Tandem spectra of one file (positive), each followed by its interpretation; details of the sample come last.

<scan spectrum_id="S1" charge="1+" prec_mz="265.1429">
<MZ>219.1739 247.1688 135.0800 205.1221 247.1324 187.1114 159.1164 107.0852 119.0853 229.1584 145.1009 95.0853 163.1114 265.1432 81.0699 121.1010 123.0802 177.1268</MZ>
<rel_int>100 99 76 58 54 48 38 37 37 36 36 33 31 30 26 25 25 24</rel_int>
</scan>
Ion formula C15H21O4+; adduct and structure open. RT 9.0 min.
Fragment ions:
81.0699 C6H9+
95.0853 C7H11+
107.0852 C8H11+
119.0853 C9H11+
123.0802 C8H11O+
135.0800 C9H11O+
159.1164 C12H15+
163.1114 C11H15O+
177.1268 C12H17O+ loss of C3H4O3
187.1114 C13H15O+ loss of C2H6O3
205.1221 C13H17O2+ loss of C2H4O2
247.1324 C15H19O3+ loss of H2O
265.1432 C15H21O4+ precursor

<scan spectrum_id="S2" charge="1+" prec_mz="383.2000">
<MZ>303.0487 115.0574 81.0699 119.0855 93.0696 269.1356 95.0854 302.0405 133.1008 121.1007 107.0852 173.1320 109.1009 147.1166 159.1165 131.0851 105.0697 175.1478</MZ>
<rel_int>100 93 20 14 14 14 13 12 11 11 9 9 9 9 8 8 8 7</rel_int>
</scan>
Small ions: 173.1320 C13H17+, 159.1165 C12H15+, 147.1166 C11H15+, 131.0851 C10H11+, 119.0855 C9H11+, 109.1009 C8H13+, 107.0852 C8H11+, 105.0697 C8H9+, 95.0854 C7H11+, 93.0696 C7H9+, 81.0699 C6H9+. RT 9.0 min.

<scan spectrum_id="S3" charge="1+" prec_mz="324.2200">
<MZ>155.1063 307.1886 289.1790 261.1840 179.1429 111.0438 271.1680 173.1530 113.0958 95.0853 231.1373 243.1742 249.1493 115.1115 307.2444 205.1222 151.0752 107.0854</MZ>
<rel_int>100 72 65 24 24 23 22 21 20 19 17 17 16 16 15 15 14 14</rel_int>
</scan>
Small ions: 115.1115 C7H15O+, 113.0958 C7H13O+, 111.0438 C6H7O2+, 107.0854 C8H11+, 95.0853 C7H11+. RT 9.0 min.

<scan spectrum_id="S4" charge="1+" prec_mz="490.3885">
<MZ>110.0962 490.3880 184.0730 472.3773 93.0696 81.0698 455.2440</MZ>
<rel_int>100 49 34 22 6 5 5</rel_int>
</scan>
Neutral losses: H2O to 472.3773. Small ions: 110.0962 C7H12N+, 93.0696 C7H9+. RT 9.0 min.

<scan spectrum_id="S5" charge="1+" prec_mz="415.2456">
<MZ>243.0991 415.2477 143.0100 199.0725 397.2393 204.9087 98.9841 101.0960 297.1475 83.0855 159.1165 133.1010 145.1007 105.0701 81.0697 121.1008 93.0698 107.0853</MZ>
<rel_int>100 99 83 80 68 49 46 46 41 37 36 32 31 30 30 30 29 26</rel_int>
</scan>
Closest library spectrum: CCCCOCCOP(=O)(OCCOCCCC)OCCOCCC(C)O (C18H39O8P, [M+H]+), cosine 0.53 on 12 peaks; too weak to name it. Formula candidates: C18H40O8P+ (score 0.14, explains 83%); C23H36NaO5+ (score 0.09, explains 83%). Small ions: 159.1165 C12H15+, 107.0853 C8H11+, 105.0701 C8H9+, 101.0960 C6H13O+, 93.0698 C7H9+, 83.0855 C6H11+, 81.0697 C6H9+. RT 9.0 min.

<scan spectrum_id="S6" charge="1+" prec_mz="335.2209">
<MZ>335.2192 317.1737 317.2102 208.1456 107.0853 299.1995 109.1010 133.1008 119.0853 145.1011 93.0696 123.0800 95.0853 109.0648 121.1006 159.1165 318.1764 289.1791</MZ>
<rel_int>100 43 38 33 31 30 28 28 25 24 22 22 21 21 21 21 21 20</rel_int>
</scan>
Ion formula C20H31O4+; adduct and structure open. RT 9.1 min.
Fragment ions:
93.0696 C7H9+
95.0853 C7H11+
107.0853 C8H11+
109.0648 C7H9O+
109.1010 C8H13+
119.0853 C9H11+
123.0800 C8H11O+
159.1165 C12H15+
208.1456 C13H20O2+•
289.1791 C18H25O3+ loss of C2H6O
299.1995 C20H27O2+ loss of 2 H2O
317.2102 C20H29O3+ loss of H2O
335.2192 C20H31O4+ precursor

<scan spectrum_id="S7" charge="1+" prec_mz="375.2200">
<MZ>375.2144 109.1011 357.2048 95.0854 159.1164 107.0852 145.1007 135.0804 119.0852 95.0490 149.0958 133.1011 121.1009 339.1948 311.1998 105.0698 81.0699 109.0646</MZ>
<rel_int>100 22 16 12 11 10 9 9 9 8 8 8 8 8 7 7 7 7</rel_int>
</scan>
Small ions: 159.1164 C12H15+, 149.0958 C10H13O+, 135.0804 C9H11O+, 119.0852 C9H11+, 109.1011 C8H13+, 109.0646 C7H9O+, 107.0852 C8H11+, 105.0698 C8H9+, 95.0854 C7H11+, 95.0490 C6H7O+, 81.0699 C6H9+. RT 9.1 min.

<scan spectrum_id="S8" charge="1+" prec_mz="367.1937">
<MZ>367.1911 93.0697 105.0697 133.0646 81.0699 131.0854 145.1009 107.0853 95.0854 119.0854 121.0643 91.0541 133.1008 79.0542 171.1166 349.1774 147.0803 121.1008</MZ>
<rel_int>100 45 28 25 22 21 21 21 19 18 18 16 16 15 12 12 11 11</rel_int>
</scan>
Formula candidates: C20H31O4S+ (score 0.79, explains 96%). If right, neutral C20H30O4S, [M+H]+. Assuming C20H31O4S+: main product ions: 171.1166 C13H15+, 147.0803 C10H11O+, 133.0646 C9H9O+, 131.0854 C10H11+, 121.0643 C8H9O+, 119.0854 C9H11+, 107.0853 C8H11+, 105.0697 C8H9+, 95.0854 C7H11+, 93.0697 C7H9+, 91.0541 C7H7+, 81.0699 C6H9+, 79.0542 C6H7+. RT 9.1 min.

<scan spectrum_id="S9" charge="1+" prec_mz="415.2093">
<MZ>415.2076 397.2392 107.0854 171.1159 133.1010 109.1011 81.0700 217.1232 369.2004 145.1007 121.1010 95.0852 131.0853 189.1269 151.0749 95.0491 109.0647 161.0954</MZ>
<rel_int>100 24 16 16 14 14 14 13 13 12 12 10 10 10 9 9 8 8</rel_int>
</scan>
Ion formula C22H32NaO6+; adduct and structure open. This scan alone may not settle the call. RT 9.1 min.
Fragment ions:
81.0700 C6H9+
95.0491 C6H7O+
95.0852 C7H11+
107.0854 C8H11+
109.0647 C7H9O+
109.1011 C8H13+
131.0853 C10H11+
151.0749 C9H11O2+
161.0954 C11H13O+
171.1159 C13H15+
189.1269 C13H17O+
415.2076 C22H32NaO6+ precursor
Chance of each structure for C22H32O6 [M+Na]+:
0.14 Ajugarin II, CC(=O)OCC12C(O)CC(C)C(C)(CCC3=CC(=O)OC3)C1CCCC21CO1
0.04 Blinin, CC(=O)OCC12CCC(C)C(C)(CCC3=CC(=O)OC3)C1CC(O)C=C2CO
0.82 something else

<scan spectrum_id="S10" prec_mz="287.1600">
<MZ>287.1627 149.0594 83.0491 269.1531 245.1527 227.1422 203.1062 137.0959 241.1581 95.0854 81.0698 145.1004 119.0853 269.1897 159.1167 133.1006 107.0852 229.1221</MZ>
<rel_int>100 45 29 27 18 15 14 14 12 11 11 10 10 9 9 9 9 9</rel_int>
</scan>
Small ions: 159.1167 C12H15+, 137.0959 C9H13O+, 119.0853 C9H11+, 107.0852 C8H11+, 95.0854 C7H11+, 83.0491 C5H7O+, 81.0698 C6H9+. RT 9.1 min.

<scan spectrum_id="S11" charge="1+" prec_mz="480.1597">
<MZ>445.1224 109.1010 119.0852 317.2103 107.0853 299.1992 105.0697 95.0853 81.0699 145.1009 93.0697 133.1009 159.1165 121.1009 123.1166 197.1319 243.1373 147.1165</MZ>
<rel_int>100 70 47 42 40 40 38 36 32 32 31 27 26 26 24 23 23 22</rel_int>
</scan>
Neutral losses: H2O + NH3 to 445.1224. Small ions: 159.1165 C12H15+, 147.1165 C11H15+, 123.1166 C9H15+, 119.0852 C9H11+, 109.1010 C8H13+, 107.0853 C8H11+, 105.0697 C8H9+, 95.0853 C7H11+, 93.0697 C7H9+, 81.0699 C6H9+. RT 9.2 min.

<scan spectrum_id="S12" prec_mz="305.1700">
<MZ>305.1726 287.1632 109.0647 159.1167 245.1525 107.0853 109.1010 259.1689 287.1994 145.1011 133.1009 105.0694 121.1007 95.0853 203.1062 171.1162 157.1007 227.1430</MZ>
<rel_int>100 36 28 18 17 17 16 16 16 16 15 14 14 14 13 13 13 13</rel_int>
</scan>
Small ions: 159.1167 C12H15+, 109.1010 C8H13+, 109.0647 C7H9O+, 107.0853 C8H11+, 105.0694 C8H9+, 95.0853 C7H11+. RT 9.2 min.

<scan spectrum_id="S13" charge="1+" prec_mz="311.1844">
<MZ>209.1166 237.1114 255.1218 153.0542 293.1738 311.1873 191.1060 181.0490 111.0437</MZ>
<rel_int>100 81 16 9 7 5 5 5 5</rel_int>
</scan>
C17H27O5+; most likely C17H26O5 as [M+H]+. No structure assigned. RT 9.2 min.
Fragment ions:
111.0437 C6H7O2+
153.0542 C8H9O3+
181.0490 C9H9O4+
191.1060 C12H15O2+
209.1166 C12H17O3+
237.1114 C13H17O4+ loss of C4H10O
255.1218 C13H19O5+ loss of C4H8
293.1738 C17H25O4+ loss of H2O
311.1873 C17H27O5+ precursor

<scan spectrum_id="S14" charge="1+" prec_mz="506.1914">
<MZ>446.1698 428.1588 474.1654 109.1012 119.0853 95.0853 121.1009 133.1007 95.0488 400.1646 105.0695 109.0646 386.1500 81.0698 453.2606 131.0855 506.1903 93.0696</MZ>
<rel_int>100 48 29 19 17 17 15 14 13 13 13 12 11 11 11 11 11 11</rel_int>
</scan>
C27H28N3O7+; most likely C27H27N3O7 as [M+H]+. No structure assigned. RT 9.2 min.
Fragment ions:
81.0698 C6H9+
93.0696 C7H9+
95.0488 C6H7O+
95.0853 C7H11+
105.0695 C8H9+
109.0646 C7H9O+
109.1012 C8H13+
119.0853 C9H11+
131.0855 C10H11+
386.1500 C23H20N3O3+
400.1646 C24H22N3O3+
428.1588 C25H22N3O4+ loss of C2H6O3
446.1698 C25H24N3O5+ loss of C2H4O2
474.1654 C26H24N3O6+ loss of CH4O
506.1903 C27H28N3O7+ precursor

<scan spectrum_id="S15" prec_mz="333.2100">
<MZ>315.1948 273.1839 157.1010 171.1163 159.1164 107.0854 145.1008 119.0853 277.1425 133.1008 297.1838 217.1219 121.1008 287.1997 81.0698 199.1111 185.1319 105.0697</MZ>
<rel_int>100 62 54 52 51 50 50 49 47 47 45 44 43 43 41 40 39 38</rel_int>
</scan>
Small ions: 171.1163 C13H15+, 159.1164 C12H15+, 157.1010 C12H13+, 119.0853 C9H11+, 107.0854 C8H11+, 105.0697 C8H9+, 81.0698 C6H9+. RT 9.2 min.

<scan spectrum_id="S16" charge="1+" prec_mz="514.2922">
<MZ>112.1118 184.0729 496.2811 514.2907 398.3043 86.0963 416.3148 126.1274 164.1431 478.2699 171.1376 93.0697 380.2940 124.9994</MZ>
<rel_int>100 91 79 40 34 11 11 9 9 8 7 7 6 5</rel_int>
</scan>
A weak lead: LPC 18:5, C26H44NO7P, [M+H]+. RT 9.2 min.
Fragment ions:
86.0963 C5H12N+
93.0697 C7H9+
112.1118 C7H14N+
124.9994 C2H6O4P+
126.1274 C8H16N+
164.1431 C11H18N+
171.1376 C10H19O2+
184.0729 C5H15NO4P+
416.3148 C26H42NO3+ loss of H3PO4
478.2699 C26H41NO5P+ loss of 2 H2O
496.2811 C26H43NO6P+ loss of H2O
514.2907 C26H45NO7P+ precursor

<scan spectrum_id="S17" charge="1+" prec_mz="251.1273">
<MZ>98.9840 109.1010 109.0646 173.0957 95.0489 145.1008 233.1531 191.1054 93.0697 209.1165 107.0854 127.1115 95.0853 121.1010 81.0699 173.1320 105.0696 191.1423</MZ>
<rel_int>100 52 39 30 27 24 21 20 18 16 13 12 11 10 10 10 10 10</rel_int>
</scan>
Ion formula C14H19O4+; adduct and structure open. RT 9.3 min.
Fragment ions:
81.0699 C6H9+
93.0697 C7H9+
95.0489 C6H7O+
95.0853 C7H11+
105.0696 C8H9+
107.0854 C8H11+
109.0646 C7H9O+
109.1010 C8H13+
127.1115 C8H15O+
173.0957 C12H13O+ loss of C2H6O3
173.1320 C13H17+ loss of CH2O4
191.1054 C12H15O2+ loss of C2H4O2
209.1165 C12H17O3+ loss of C2H2O

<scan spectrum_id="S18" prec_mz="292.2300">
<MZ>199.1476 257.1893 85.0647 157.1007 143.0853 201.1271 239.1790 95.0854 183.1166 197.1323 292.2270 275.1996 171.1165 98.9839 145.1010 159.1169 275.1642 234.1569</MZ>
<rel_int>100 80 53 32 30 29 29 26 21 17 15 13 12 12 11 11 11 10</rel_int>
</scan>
Small ions: 85.0647 C5H9O+. RT 9.3 min.

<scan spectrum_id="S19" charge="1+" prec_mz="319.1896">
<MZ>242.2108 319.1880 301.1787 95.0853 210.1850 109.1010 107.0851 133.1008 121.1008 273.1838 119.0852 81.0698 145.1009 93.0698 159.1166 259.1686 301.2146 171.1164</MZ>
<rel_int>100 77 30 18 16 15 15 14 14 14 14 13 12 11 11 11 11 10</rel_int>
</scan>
Ion formula C19H27O4+; adduct and structure open. RT 9.3 min.
Fragment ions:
81.0698 C6H9+
93.0698 C7H9+
95.0853 C7H11+
107.0851 C8H11+
109.1010 C8H13+
119.0852 C9H11+
159.1166 C12H15+
171.1164 C13H15+
259.1686 C17H23O2+ loss of C2H4O2
273.1838 C18H25O2+ loss of CH2O2
301.1787 C19H25O3+ loss of H2O
319.1880 C19H27O4+ precursor

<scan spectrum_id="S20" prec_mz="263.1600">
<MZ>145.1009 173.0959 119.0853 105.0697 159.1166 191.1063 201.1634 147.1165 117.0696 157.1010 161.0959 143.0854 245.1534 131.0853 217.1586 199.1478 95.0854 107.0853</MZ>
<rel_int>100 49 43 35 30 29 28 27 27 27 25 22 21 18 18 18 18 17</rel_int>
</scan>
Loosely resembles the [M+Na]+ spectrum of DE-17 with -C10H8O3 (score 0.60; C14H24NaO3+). Small ions: 107.0853 C8H11+, 95.0854 C7H11+. RT 9.3 min.

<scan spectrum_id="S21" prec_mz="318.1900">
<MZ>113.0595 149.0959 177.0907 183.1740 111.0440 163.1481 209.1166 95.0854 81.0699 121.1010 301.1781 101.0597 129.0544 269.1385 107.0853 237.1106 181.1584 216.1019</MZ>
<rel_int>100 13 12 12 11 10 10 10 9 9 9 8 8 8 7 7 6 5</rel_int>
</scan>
C15H28NO6+; most likely C15H24O6 as [M+NH4]+. No structure assigned. This scan alone may not settle the call. RT 9.4 min.
Fragment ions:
81.0699 C6H9+
95.0854 C7H11+
101.0597 C5H9O2+
107.0853 C8H11+
111.0440 C6H7O2+
113.0595 C6H9O2+
129.0544 C6H9O3+
149.0959 C10H13O+
163.1481 C12H19+
181.1584 C12H21O+
183.1740 C12H23O+
209.1166 C12H17O3+
216.1019 C13H14NO2+
237.1106 C13H17O4+ loss of C2H11NO2
269.1385 C14H21O5+ loss of CH7NO

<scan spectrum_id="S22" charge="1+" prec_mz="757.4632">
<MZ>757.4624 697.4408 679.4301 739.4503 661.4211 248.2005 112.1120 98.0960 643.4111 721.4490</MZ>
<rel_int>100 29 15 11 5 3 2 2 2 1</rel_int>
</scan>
C42H65N2O10+; most likely C42H64N2O10 as [M+H]+. No structure assigned. RT 9.4 min.
Fragment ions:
98.0960 C6H12N+
112.1120 C7H14N+
248.2005 C16H26NO+
643.4111 C40H55N2O5+
661.4211 C40H57N2O6+ loss of C2H8O4
679.4301 C40H59N2O7+ loss of C2H6O3
697.4408 C40H61N2O8+ loss of C2H4O2
739.4503 C42H63N2O9+ loss of H2O
757.4624 C42H65N2O10+ precursor
Chance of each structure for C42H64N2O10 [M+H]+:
0.05 CNCCNCC1(O)C2OC(=O)C=C2C2C(CC3(O)C2(C)CCC2C3(O)CC3CC(C(C)C4CCCC4)CCC4C(O)CCC2(C=O)C34OC(C)=O)C1O (in silico)
0.03 CNCCNCC1(O)C2OC(=O)C=C2C2C(CC3(OC(C)=O)C2(C)CCC2C3(O)CC3CC(C(C)C4CCCC4)CCC4C(O)CCC2(C=O)C34O)C1O (in silico)
0.03 CNCCNCC1(O)C2OC(=O)C=C2C2C(CC3(O)C2(C)CCC2C3(O)CC3CC(C(C)C4CCCC4)CCC4C(OC(C)=O)CCC2(C=O)C34O)C1O (in silico)
0.89 something else

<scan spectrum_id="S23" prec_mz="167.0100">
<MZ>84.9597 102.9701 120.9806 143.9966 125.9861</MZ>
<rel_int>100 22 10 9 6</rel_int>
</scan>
Reads as calcium adduct ion (CaC3H8N2O2Na+). RT 9.4 min.

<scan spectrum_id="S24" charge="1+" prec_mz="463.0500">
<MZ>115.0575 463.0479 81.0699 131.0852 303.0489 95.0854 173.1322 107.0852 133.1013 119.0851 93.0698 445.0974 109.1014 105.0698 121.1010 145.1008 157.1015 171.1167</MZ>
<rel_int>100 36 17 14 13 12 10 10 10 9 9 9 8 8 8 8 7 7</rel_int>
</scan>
Small ions: 173.1322 C13H17+, 171.1167 C13H15+, 157.1015 C12H13+, 131.0852 C10H11+, 119.0851 C9H11+, 109.1014 C8H13+, 107.0852 C8H11+, 105.0698 C8H9+, 95.0854 C7H11+, 93.0698 C7H9+, 81.0699 C6H9+. RT 9.5 min.

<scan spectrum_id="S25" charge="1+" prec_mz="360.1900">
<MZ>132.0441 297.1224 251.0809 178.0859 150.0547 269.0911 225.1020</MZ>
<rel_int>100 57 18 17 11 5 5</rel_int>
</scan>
C19H26N3O4+; most likely C19H22N2O4 as [M+NH4]+. No structure assigned. RT 9.5 min.
Fragment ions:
132.0441 C8H6NO+
150.0547 C8H8NO2+
178.0859 C10H12NO2+
225.1020 C14H13N2O+
297.1224 C17H17N2O3+ loss of C2H9NO
Chance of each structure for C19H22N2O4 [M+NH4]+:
0.44 CCOC(=O)Nc1ccccc1Cc1ccccc1NC(=O)OCC
0.20 CCOC(=O)Nc1ccc(Cc2ccc(NC(=O)OCC)cc2)cc1
0.36 something else
